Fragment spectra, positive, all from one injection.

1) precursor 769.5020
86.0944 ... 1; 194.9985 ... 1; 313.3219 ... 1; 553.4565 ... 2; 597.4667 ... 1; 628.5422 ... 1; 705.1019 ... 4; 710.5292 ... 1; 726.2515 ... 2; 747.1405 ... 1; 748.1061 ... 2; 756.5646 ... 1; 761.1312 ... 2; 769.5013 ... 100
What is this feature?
Best ion formula, uncertain: C40H75NaO10P+. RT = 1080 s

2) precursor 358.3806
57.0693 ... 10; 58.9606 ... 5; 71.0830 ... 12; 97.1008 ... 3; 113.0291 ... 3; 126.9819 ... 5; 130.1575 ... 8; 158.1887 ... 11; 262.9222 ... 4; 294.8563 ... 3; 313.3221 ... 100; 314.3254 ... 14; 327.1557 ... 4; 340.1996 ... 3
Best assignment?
Precursor loses C2H7N to 313.3221. No formula scored well. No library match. RT = 1080 s

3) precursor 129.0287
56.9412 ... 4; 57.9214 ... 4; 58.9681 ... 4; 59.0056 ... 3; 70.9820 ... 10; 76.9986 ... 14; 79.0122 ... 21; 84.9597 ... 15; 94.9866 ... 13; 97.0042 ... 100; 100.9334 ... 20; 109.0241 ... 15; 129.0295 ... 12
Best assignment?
Reads as inorganic or metal-containing ion. A better scan would help confirm this. Estimated probability 0.78. RT = 1077 s

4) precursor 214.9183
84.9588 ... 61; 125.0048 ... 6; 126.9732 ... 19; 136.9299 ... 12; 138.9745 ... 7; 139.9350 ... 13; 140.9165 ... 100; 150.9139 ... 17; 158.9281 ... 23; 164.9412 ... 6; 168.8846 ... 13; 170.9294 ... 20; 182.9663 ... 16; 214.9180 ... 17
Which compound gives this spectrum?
Reads as inorganic or metal-containing ion. Estimated probability 0.80. RT = 1081 s

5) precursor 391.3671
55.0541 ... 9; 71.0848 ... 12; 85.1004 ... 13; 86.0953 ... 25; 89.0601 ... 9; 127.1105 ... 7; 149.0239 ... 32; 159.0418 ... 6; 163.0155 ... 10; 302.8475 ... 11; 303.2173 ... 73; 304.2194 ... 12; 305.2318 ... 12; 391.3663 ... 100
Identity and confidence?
No formula scored well. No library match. RT = 1077 s

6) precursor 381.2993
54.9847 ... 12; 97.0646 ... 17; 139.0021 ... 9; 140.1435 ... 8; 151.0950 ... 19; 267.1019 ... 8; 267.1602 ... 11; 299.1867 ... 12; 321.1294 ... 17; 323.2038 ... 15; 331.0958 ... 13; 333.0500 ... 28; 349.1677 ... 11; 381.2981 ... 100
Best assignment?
Ion formula C21H42NaO4+; adduct and structure open. This ion alone may not settle the call. RT = 1072 s

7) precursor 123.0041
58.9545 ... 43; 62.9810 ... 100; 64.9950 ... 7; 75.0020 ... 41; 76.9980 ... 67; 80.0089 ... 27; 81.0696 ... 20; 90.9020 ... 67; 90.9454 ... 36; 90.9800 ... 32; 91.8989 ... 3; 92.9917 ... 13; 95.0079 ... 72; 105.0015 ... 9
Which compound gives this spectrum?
Reads as inorganic or metal-containing ion. A better scan would help confirm this. Estimated probability 0.78. RT = 1082 s

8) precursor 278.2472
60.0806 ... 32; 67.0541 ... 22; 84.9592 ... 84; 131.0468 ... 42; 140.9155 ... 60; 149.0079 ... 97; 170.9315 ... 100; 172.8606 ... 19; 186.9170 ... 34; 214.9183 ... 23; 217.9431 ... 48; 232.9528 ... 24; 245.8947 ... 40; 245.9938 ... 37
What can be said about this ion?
Ion formula C16H33NNaO+; adduct and structure open. This ion alone may not settle the call. Much of the strong signal is not assigned to this ion. RT = 1077 s

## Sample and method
Source: Mus musculus
Instrument: 6545 Q-TOF LC/MS
Health: ARDS
Material: bronchoalveolar lavage fluid
Treatment: ARDS, sham treatment
Extract: chloroform-methanol-water (1:3:1)
Latitude and longitude as deposited: 40.00 N, 83.02 W
Title: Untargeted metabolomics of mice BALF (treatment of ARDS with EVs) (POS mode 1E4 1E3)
